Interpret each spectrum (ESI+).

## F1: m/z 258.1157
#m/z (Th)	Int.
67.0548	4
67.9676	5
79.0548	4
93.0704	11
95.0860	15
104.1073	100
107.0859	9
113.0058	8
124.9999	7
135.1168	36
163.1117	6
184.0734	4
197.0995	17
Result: Tentative composition C12H20NO3S+. (p = 0.59). RT 7.7 min.

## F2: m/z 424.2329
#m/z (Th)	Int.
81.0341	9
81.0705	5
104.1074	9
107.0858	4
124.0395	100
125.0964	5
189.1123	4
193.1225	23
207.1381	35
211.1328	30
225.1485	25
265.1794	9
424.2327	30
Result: Tentative composition C22H34NO7+. (p = 0.78). RT 7.8 min.

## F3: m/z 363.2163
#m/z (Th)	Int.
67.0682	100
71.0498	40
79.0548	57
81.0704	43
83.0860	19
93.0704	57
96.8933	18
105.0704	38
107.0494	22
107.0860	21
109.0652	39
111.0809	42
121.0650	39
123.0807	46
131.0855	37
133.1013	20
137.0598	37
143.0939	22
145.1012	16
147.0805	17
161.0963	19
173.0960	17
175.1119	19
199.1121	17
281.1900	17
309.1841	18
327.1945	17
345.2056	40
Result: Ion C21H31O5+, likely [M+H]+ of C21H30O5; structure open. (p = 0.82). RT 8.3 min.
Candidates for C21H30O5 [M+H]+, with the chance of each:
7% O=C(O)CCCC(O)C(O)C=CC=CC#CC=CC(O)C1CCCCC1
5% 17,21-dihydroxy-5beta-pregnane-3,11,20-trione, CC12CCC(=O)CC1CCC1C2C(=O)CC2(C)C1CCC2(O)C(=O)CO
88% something else

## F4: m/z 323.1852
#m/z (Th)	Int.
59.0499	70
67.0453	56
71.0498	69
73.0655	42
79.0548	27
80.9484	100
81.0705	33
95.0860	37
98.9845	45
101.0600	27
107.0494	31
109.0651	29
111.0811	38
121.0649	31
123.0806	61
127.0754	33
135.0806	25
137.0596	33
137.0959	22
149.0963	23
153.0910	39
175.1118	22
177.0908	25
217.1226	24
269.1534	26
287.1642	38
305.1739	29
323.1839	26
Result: Fragment formulas: 123.0806 C8H11O+, 73.0655 C4H9O+, 71.0498 C4H7O+, 59.0499 C3H7O+. Tentative composition C18H27O5+. (p = 0.88). RT 8.3 min.
Candidates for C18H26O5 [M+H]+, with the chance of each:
9% CC=CCC1C(=O)OC2OC3(C)CCC4C(C)CCC1C24OO3
6% COC(=O)C(C)=CC1C2C=CC(O2)C1C1CC(C)OC(C)(C)O1
85% something else

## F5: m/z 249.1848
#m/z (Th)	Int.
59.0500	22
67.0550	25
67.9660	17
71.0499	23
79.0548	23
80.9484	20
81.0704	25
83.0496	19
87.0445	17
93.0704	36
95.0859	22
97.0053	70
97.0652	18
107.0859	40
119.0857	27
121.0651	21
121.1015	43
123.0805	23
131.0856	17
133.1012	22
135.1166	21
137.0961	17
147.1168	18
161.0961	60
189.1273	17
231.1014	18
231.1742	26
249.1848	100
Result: Peaks explained: 161.0961 C11H13O+, 119.0857 C9H11+, 107.0859 C8H11+, 93.0704 C7H9+. The ion is C16H25O2+. (p = 1.00). RT 8.4 min.

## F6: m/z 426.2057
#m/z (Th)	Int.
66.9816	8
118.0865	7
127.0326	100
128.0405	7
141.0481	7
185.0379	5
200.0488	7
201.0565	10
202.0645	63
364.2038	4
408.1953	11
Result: Tentative composition C20H32N3O5S+. (p = 0.55). RT 8.2 min.

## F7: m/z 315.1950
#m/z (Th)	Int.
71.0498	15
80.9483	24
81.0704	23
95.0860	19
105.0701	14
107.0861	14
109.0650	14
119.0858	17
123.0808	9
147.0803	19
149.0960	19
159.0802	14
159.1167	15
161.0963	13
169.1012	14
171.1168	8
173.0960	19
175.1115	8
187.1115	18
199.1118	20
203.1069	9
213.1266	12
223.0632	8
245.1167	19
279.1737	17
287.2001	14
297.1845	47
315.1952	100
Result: Main product ions: 199.1118 C14H15O+, 81.0704 C6H9+. The ion is C20H27O3+. (p = 1.00). RT 8.5 min.
Candidates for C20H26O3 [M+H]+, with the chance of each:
15% 4-Oxoretinoic acid, CC(C=CC1=C(C)C(=O)CCC1(C)C)=CC=CC(C)=CC(=O)O
85% something else

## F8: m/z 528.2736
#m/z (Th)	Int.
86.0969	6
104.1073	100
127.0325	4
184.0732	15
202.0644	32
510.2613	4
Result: Ranked ion formulas (unconfirmed): C25H42N3O7S+ (84% of fragment height). Top candidate: [M+H]+ of C25H41N3O7S. Fragments with one fitting formula: 104.1073 C5H14NO+, 86.0969 C5H12N+. Possible markers: 104.1073 (choline). RT 7.7 min.

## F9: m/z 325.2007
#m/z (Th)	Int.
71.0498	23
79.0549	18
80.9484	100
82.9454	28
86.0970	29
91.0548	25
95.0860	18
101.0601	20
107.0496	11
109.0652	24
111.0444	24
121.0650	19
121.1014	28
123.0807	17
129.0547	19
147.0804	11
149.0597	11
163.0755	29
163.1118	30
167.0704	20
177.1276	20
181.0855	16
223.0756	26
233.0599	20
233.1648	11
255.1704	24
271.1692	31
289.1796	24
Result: Neutral losses: 2 H2O to 289.1796, 3 H2O to 271.1692. Fragments with one fitting formula: 163.1118 C11H15O+, 121.0650 C8H9O+, 111.0444 C6H7O2+, 109.0652 C7H9O+, 101.0601 C5H9O2+, 91.0548 C7H7+, 86.0970 C5H12N+, 71.0498 C4H7O+. Possible markers: 91.0548 (benzyl or tropylium), 86.0970 (leucine or isoleucine immonium). RT 8.2 min.

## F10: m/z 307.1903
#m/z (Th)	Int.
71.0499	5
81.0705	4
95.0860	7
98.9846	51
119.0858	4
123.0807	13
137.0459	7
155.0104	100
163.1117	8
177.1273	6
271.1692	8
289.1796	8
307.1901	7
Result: The ion is C18H27O4+. Much of the strong signal is not assigned to this ion. RT 8.1 min.

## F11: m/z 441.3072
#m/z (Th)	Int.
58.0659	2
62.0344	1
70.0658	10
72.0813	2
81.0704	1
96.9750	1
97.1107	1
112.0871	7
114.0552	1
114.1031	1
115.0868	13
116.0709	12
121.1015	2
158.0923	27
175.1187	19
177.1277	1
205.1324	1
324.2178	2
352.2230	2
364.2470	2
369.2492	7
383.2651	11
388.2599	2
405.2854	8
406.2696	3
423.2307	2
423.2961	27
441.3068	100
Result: Ion C22H41N4O5+, likely [M+H]+ of C22H40N4O5; structure open. (p = 0.83). RT 8.5 min.

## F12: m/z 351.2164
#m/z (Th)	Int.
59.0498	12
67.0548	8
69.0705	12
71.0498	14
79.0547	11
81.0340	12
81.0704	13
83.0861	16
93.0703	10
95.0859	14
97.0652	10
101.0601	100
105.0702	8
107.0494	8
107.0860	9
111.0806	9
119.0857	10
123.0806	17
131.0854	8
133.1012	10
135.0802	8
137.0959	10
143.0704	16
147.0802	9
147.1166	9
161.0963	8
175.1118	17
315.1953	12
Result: Main product ions: 175.1118 C12H15O+, 123.0806 C8H11O+, 101.0601 C5H9O2+, 83.0861 C6H11+. Ion C20H31O5+, likely [M+H]+ of C20H30O5; structure open. (p = 0.85). RT 8.5 min.

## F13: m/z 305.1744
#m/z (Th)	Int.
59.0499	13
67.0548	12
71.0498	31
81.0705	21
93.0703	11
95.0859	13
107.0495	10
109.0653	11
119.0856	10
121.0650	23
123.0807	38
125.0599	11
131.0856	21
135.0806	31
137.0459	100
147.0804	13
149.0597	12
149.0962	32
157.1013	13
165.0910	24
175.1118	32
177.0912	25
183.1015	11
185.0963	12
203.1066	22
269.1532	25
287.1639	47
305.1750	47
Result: The ion is C18H25O4+. (p = 0.98). RT 7.7 min.

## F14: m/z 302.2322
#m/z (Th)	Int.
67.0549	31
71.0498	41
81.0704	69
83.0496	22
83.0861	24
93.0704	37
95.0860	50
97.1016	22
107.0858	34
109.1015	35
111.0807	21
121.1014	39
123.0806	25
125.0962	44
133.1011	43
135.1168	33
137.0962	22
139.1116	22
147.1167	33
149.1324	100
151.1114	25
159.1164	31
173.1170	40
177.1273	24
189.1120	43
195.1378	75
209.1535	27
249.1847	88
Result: Ion C16H32NO4+, likely [M+NH4]+ of C16H28O4; structure open. (p = 0.83). RT 8.6 min.

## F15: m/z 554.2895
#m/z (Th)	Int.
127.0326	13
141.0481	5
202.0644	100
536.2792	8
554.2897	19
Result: Ranked ion formulas (unconfirmed): C27H44N3O7S+ (88% of fragment height). Top candidate: [M+H]+ of C27H43N3O7S. RT 8.1 min.

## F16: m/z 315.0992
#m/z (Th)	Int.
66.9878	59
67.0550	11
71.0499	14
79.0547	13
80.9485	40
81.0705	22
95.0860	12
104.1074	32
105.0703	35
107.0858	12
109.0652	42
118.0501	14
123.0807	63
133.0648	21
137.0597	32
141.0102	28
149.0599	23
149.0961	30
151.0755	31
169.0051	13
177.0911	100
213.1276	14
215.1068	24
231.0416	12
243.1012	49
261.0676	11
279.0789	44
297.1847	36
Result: Main product ions: 177.0911 C11H13O2+, 123.0807 C8H11O+. Tentative composition C15H20ClO5+. (p = 0.66). RT 8.0 min.

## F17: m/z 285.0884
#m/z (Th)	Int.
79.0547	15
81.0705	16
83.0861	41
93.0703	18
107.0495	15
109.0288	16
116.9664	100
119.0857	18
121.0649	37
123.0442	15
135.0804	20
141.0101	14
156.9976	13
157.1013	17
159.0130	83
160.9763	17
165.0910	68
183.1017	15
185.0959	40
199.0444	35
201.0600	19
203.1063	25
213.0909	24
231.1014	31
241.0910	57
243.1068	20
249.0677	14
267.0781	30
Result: Neutral losses: H2O to 267.0781, 2 H2O to 249.0677. Fragments with one fitting formula: 157.1013 C12H13+, 135.0804 C9H11O+, 121.0649 C8H9O+, 119.0857 C9H11+, 109.0288 C6H5O2+, 93.0703 C7H9+, 83.0861 C6H11+, 81.0705 C6H9+. RT 7.7 min.

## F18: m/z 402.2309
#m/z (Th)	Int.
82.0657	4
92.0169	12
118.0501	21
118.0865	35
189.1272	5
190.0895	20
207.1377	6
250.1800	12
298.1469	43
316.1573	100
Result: Fragments with one fitting formula: 118.0865 C5H12NO2+, 118.0501 C4H8NO3+. RT 8.5 min.

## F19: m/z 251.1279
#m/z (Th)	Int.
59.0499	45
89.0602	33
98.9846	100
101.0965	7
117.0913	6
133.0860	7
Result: Ion C14H19O4+, likely [M+H]+ of C14H18O4; structure open. Much of the strong signal is not assigned to this ion. RT 7.9 min.

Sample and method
Species named by the depositors: Bathymodiolus antarcticus|1684310
Mass spectrometer: Q Exactive
Preparation in this study: Gill filament tissue extracts analysed by UPLC-MS/MS on a Q Exactive.
This injection: material: gill filament
Dataset: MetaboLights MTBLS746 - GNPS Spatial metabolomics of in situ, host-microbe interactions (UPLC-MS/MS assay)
